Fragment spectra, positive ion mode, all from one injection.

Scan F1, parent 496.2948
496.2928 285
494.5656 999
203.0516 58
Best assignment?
Tentative composition C28H44NNaO3P+. Another ion of the same compound would help confirm this. Some main peaks are unassigned, so the spectrum may be mixed. Retention 9.1 min.

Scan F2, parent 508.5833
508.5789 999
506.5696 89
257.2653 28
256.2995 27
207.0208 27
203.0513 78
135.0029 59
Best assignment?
Tentative composition C35H74N+. A better scan would help confirm this. Retention 11.9 min.

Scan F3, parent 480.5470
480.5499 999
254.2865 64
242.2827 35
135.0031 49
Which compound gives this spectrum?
Tentative composition C33H70N+. A better scan would help confirm this. Retention 12.4 min.

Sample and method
Source given for the study: food metagenome
Instrument: maXis
Study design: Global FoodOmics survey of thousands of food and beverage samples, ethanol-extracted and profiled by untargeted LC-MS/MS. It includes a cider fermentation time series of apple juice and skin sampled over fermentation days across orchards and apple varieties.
Extract: ethanol-water
Material: beverage
Method: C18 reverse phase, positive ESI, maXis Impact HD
Study: GFOP - Food - Plate1-26;28
